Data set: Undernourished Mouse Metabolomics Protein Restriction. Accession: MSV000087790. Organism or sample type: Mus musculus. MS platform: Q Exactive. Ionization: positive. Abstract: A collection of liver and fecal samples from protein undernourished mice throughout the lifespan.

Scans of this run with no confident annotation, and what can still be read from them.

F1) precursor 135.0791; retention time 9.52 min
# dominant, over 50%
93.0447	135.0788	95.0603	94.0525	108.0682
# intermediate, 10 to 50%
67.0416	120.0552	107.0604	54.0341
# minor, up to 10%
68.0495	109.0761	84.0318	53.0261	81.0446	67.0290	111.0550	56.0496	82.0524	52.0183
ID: Precursor loses HCN to 108.0682. By mass alone: 107.0604 C6H7N2+, 95.0603 C5H7N2+, 93.0447 C5H5N2+.

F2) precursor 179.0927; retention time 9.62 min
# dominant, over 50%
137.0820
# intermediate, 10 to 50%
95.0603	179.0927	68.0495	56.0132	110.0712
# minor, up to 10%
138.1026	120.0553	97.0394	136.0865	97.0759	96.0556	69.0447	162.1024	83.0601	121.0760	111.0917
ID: Ion C8H11N4O+, likely [M+H]+ of C8H10N4O; structure open.
Possible structures for C8H10N4O [M+H]+ (probability): 5-methyl-3-[(4-methylpyrazol-1-yl)methyl]-1,2,4-oxadiazole, Cc1cnn(Cc2noc(C)n2)c1 (11%); 5-methyl-3-[(5-methylpyrazol-1-yl)methyl]-1,2,4-oxadiazole, Cc1nc(Cn2nccc2C)no1 (5%); 5-methyl-3-[(3-methylpyrazol-1-yl)methyl]-1,2,4-oxadiazole, Cc1ccn(Cc2noc(C)n2)n1 (4%); other (80%)

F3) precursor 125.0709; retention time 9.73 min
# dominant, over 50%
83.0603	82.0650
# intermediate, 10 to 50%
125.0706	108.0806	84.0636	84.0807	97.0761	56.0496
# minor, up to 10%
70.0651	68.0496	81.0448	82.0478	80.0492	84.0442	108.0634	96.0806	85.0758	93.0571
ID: Ion C6H9N2O+, likely [M+H]+ of C6H8N2O; structure open.

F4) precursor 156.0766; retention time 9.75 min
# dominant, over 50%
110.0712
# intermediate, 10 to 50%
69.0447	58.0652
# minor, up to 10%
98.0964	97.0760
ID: [M+H]+ of C6H9N3O2; best candidate, uncertain: histidine, NC(Cc1c[nH]cn1)C(=O)O.
Possible structures for C6H9N3O2 [M+H]+ (probability): histidine, NC(Cc1c[nH]cn1)C(=O)O (58%); other (42%)

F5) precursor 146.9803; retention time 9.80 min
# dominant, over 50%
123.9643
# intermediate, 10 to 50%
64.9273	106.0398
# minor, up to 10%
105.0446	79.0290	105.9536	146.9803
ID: Reads as magnesium adduct ion (MgC2H4N2O2Cl+).

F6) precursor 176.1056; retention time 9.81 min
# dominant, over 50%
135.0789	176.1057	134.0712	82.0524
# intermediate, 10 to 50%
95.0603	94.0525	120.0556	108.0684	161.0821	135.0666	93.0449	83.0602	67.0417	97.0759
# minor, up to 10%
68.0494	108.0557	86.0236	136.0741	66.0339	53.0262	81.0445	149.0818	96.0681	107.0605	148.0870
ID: By mass alone: 134.0712 C7H8N3+, 120.0556 C6H6N3+, 68.0494 C4H6N+.

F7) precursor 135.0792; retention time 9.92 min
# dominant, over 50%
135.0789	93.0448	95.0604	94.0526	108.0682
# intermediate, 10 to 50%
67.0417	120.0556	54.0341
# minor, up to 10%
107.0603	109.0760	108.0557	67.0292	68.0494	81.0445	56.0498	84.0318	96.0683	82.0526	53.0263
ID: Precursor loses HCN to 108.0682. By mass alone: 120.0556 C6H6N3+, 95.0604 C5H7N2+, 93.0448 C5H5N2+.

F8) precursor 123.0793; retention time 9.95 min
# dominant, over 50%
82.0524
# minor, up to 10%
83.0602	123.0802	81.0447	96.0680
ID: By mass alone: 83.0602 C4H7N2+, 81.0447 C4H5N2+.
